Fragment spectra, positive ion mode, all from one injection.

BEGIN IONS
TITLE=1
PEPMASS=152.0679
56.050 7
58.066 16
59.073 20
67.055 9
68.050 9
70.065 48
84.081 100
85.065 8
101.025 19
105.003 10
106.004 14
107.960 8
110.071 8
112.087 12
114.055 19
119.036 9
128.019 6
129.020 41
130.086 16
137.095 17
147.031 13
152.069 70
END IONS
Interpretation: Tentative composition C6H11NNaO2+. Another ion of the same compound would help confirm this. Retention 0.2 min.
Peak formulas, by exact mass: 152.069: precursor; 114.055: C5H8NO2+; 85.065: C5H9O+; 84.081: C5H10N+; 70.065: C4H8N+; 68.050: C4H6N+; 67.055: C5H7+; 58.066: C3H8N+; 56.050: C3H6N+

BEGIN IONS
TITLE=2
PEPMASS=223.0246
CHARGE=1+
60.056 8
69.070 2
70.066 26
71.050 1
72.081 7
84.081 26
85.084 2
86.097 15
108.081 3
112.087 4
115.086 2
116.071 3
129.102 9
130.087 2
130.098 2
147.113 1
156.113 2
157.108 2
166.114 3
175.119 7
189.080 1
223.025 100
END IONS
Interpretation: No formula scored well. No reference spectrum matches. Retention 0.3 min.

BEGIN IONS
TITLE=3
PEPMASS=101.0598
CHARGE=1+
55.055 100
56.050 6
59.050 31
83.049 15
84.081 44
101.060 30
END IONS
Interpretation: Losses from the precursor: H2O to 83.049, C2H2O to 59.050, CH2O2 to 55.055. By mass alone: 83.049 C5H7O+, 59.050 C3H7O+, 56.050 C3H6N+, 55.055 C4H7+. No formula scored well. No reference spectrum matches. Retention 0.4 min.

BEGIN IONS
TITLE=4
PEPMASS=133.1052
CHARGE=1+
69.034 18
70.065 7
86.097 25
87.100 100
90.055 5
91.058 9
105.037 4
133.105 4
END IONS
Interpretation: Ion formula C6H14NO2+; adduct and structure open. The selected precursor is its M+1 isotope peak. Retention 0.4 min.

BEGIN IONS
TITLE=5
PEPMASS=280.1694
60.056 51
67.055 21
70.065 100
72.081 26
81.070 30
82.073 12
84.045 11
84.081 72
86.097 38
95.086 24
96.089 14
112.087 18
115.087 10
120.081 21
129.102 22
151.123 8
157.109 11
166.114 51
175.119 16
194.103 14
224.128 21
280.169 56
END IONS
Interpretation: Tentative composition C19H22NO+. Retention 0.4 min.
Peak formulas, by exact mass: 280.169: precursor; 120.081: C8H10N+; 95.086: C7H11+; 86.097: C5H12N+; 84.081: C5H10N+; 84.045: C4H6NO+; 81.070: C6H9+; 72.081: C4H10N+; 70.065: C4H8N+; 67.055: C5H7+

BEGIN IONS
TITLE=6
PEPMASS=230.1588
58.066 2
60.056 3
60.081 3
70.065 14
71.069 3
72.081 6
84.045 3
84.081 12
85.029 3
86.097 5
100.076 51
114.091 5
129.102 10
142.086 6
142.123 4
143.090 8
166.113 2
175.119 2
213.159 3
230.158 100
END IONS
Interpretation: By mass alone: 142.123 C8H16NO+, 114.091 C6H12NO+, 100.076 C5H10NO+, 86.097 C5H12N+, 84.081 C5H10N+, 84.045 C4H6NO+, 72.081 C4H10N+, 70.065 C4H8N+, 60.081 C3H10N+. Commonly read as 84.081 (lysine or pipecolate immonium), 70.065 (proline immonium), though other structures fit. No formula scored well. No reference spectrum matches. Retention 0.4 min.

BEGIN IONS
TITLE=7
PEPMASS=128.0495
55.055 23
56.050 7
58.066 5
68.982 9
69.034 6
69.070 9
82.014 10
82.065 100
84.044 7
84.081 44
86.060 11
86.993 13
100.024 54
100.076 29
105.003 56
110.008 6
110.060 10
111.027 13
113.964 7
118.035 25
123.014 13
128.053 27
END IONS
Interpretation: Ion formula C9H6N+; adduct and structure open. Another ion of the same compound would help confirm this. Much of the strong signal is not assigned to this ion. Retention 0.4 min.

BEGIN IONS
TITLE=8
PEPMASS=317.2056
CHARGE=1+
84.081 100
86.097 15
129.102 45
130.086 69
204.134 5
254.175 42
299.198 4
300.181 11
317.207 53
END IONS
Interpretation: C15H29N2O5+; most likely C15H28N2O5 as [M+H]+. No structure assigned. Retention 0.5 min.
Chance of each structure for C15H28N2O5 [M+H]+: 30% 9-[[(5S)-5-amino-5-carboxypentyl]amino]-9-oxononanoic acid, NC(CCCCNC(=O)CCCCCCCC(=O)O)C(=O)O; 9% 9-[[(1S)-5-amino-1-carboxypentyl]amino]-9-oxononanoic acid, NCCCCC(NC(=O)CCCCCCCC(=O)O)C(=O)O (in silico); 61% other
Peak formulas, by exact mass: 317.207: precursor; 300.181: C15H26NO5+; 254.175: C14H24NO3+; 130.086: C6H12NO2+; 129.102: C6H13N2O+; 86.097: C5H12N+; 84.081: C5H10N+

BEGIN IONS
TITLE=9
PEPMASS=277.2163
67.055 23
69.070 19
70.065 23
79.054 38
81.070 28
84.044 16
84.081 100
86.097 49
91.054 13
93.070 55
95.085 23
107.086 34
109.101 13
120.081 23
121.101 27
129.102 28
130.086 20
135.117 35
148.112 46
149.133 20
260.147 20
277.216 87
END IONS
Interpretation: By mass alone: 149.133 C11H17+, 135.117 C10H15+, 109.101 C8H13+, 107.086 C8H11+, 95.085 C7H11+, 93.070 C7H9+, 91.054 C7H7+, 86.097 C5H12N+, 84.081 C5H10N+, 81.070 C6H9+, 79.054 C6H7+, 70.065 C4H8N+, 69.070 C5H9+, 67.055 C5H7+. Commonly read as 86.097 (leucine or isoleucine immonium), 84.081 (lysine or pipecolate immonium), 70.065 (proline immonium), though other structures fit. No formula scored well. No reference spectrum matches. Retention 0.5 min.

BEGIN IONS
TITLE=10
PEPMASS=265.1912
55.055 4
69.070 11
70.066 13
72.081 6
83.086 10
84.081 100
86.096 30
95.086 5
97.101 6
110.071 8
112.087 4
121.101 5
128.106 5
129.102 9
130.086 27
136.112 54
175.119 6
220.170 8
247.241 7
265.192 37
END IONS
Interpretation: Tentative composition C15H25N2O2+. Retention 0.6 min.
Peak formulas, by exact mass: 265.192: precursor; 220.170: C14H22NO+; 136.112: C9H14N+; 130.086: C6H12NO2+; 129.102: C6H13N2O+; 128.106: C7H14NO+; 97.101: C7H13+; 95.086: C7H11+; 86.096: C5H12N+; 84.081: C5H10N+; 83.086: C6H11+; 72.081: C4H10N+; 70.066: C4H8N+; 69.070: C5H9+; 55.055: C4H7+

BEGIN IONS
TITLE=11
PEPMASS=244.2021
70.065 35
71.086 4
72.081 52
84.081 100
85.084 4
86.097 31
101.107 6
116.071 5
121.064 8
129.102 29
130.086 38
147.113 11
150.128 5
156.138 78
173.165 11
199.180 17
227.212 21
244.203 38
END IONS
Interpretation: C12H26N3O2+; most likely C12H25N3O2 as [M+H]+. No structure assigned. Class: Carboxylic acids and derivatives. A better scan would help confirm this. Retention 0.6 min.
Chance of each structure for C12H25N3O2 [M+H]+: 9% CCC(=O)NCCCCNCCCNC(C)=O (in silico); 4% CCC(=O)NCCCNCCCCNC(C)=O (in silico); 87% other
Peak formulas, by exact mass: 244.203: precursor; 199.180: C11H23N2O+; 173.165: C9H21N2O+; 156.138: C9H18NO+; 150.128: C10H16N+; 147.113: C6H15N2O2+; 130.086: C6H12NO2+; 129.102: C6H13N2O+; 121.064: C8H9O+; 116.071: C5H10NO2+; 101.107: C5H13N2+; 86.097: C5H12N+; 84.081: C5H10N+; 72.081: C4H10N+; 71.086: C5H11+; 70.065: C4H8N+

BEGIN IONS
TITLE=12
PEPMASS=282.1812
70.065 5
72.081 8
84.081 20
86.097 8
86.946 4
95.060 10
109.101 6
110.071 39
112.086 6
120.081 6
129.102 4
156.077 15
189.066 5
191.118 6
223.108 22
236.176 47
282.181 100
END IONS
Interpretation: Likely 3-(1H-imidazol-5-yl)-2-(octanoylamino)propanoic acid, CCCCCCCC(=O)NC(Cc1cnc[nH]1)C(=O)O or a close isomer (C14H23N3O3, [M+H]+). Class: Carboxylic acids and derivatives. Retention 0.6 min.
Chance of each structure for C14H23N3O3 [M+H]+: 10% 3-(1H-imidazol-5-yl)-2-(octanoylamino)propanoic acid, CCCCCCCC(=O)NC(Cc1cnc[nH]1)C(=O)O; 90% other
Peak formulas, by exact mass: 282.181: precursor; 236.176: C13H22N3O+; 223.108: C11H15N2O3+; 191.118: C11H15N2O+; 156.077: C6H10N3O2+; 129.102: C6H13N2O+; 120.081: C8H10N+; 112.086: C5H10N3+; 110.071: C5H8N3+; 109.101: C8H13+; 95.060: C5H7N2+; 86.097: C5H12N+; 84.081: C5H10N+; 72.081: C4H10N+; 70.065: C4H8N+

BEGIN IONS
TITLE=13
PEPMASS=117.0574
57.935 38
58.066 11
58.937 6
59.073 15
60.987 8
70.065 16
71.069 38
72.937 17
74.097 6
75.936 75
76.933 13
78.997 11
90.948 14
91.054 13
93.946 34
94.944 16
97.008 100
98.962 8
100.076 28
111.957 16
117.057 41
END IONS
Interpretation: No formula scored well. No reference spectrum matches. Retention 0.6 min.

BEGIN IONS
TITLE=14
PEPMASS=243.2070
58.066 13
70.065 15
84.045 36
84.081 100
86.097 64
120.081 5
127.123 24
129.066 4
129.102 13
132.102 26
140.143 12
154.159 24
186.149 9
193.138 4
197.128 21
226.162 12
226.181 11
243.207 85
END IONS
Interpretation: Tentative composition C13H27N2O2+. Retention 0.7 min.
Peak formulas, by exact mass: 243.207: precursor; 186.149: C10H20NO2+; 154.159: C10H20N+; 140.143: C9H18N+; 132.102: C6H14NO2+; 129.102: C6H13N2O+; 129.066: C5H9N2O2+; 127.123: C7H15N2+; 120.081: C8H10N+; 86.097: C5H12N+; 84.081: C5H10N+; 84.045: C4H6NO+; 70.065: C4H8N+; 58.066: C3H8N+

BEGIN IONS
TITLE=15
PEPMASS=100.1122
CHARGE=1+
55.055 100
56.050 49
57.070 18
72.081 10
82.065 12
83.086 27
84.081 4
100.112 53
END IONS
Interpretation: Tentatively Cyclohexylamine, NC1CCCCC1 (C6H13N, [M+H]+). Retention 0.7 min.
Chance of each structure for C6H13N [M+H]+: 58% Cyclohexylamine, NC1CCCCC1; 42% other
Peak formulas, by exact mass: 100.112: precursor; 84.081: C5H10N+; 83.086: C6H11+; 72.081: C4H10N+; 57.070: C4H9+; 56.050: C3H6N+; 55.055: C4H7+

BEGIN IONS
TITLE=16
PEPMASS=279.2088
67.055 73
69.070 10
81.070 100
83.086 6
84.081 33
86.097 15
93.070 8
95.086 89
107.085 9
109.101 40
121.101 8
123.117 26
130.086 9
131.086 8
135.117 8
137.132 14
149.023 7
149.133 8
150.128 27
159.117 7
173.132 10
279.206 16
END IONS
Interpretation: By mass alone: 173.132 C13H17+, 159.117 C12H15+, 149.133 C11H17+, 137.132 C10H17+, 135.117 C10H15+, 131.086 C10H11+, 130.086 C6H12NO2+, 123.117 C9H15+, 109.101 C8H13+, 107.085 C8H11+, 95.086 C7H11+, 93.070 C7H9+, 86.097 C5H12N+, 84.081 C5H10N+, 83.086 C6H11+, 81.070 C6H9+, 69.070 C5H9+, 67.055 C5H7+. Commonly read as 86.097 (leucine or isoleucine immonium), 84.081 (lysine or pipecolate immonium), though other structures fit. No formula scored well. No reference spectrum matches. Retention 0.7 min.

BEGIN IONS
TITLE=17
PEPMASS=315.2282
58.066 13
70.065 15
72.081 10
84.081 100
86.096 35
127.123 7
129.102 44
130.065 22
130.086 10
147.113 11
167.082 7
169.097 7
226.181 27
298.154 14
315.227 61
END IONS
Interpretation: Tentative composition C16H31N2O4+. The call may need more than this one scan. Retention 0.7 min.
Peak formulas, by exact mass: 315.227: precursor; 226.181: C13H24NO2+; 169.097: C8H13N2O2+; 167.082: C8H11N2O2+; 147.113: C6H15N2O2+; 130.086: C6H12NO2+; 130.065: C9H8N+; 129.102: C6H13N2O+; 127.123: C7H15N2+; 86.096: C5H12N+; 84.081: C5H10N+; 72.081: C4H10N+; 70.065: C4H8N+; 58.066: C3H8N+

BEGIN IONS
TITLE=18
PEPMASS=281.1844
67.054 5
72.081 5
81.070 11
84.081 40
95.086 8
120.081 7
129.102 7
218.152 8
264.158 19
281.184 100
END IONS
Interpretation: C13H26N2NaO3+; most likely C13H26N2O3 as [M+Na]+. No structure assigned. Another ion of the same compound would help confirm this. Retention 0.8 min.
Peak formulas, by exact mass: 281.184: precursor; 264.158: C13H23NNaO3+; 218.152: C12H21NNaO+; 129.102: C6H13N2O+; 120.081: C8H10N+; 95.086: C7H11+; 84.081: C5H10N+; 81.070: C6H9+; 72.081: C4H10N+; 67.054: C5H7+

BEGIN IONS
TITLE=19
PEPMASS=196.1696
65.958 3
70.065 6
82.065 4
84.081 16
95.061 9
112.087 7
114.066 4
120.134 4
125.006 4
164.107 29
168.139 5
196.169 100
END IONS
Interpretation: Tentative composition C12H22NO+. Retention 0.8 min.

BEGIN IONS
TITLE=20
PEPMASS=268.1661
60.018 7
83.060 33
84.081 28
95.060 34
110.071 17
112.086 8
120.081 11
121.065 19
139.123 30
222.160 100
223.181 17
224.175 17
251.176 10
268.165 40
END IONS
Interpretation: Losses from the precursor: CH2O2 to 222.160, C5H7NO3 to 139.123. Ranked ion formulas (unconfirmed): C13H22N3O3+ (score 0.76, explains 70%). If right, neutral C13H21N3O3, [M+H]+. Assuming C13H22N3O3+: main product ions: 224.175 C12H22N3O+, 222.160 C12H20N3O+, 139.123 C8H15N2+, 121.065 C8H9O+, 120.081 C8H10N+, 112.086 C5H10N3+, 110.071 C5H8N3+, 95.060 C5H7N2+, 84.081 C5H10N+, 83.060 C4H7N2+. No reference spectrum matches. Retention 0.8 min.

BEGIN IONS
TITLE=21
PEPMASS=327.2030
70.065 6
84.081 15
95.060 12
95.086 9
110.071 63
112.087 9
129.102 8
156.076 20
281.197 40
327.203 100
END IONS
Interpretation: Tentative composition C15H27N4O4+. Class: Carboxylic acids and derivatives. Retention 0.9 min.
Chance of each structure for C15H23N3O4 [M+NH4]+: 10% CC(=O)CCCCCCC(=O)NC(Cc1cnc[nH]1)C(=O)O (in silico); 90% other
Peak formulas, by exact mass: 327.203: precursor; 281.197: C14H25N4O2+; 156.076: C6H10N3O2+; 129.102: C6H13N2O+; 112.087: C5H10N3+; 110.071: C5H8N3+; 95.086: C7H11+; 95.060: C5H7N2+; 84.081: C5H10N+; 70.065: C4H8N+

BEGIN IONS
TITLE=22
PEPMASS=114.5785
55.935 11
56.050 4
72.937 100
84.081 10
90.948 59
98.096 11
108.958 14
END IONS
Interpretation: No formula scored well. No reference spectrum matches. Retention 0.9 min.

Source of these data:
Source given for the study: environmental samples
Mass spectrometer: Q Exactive
Method: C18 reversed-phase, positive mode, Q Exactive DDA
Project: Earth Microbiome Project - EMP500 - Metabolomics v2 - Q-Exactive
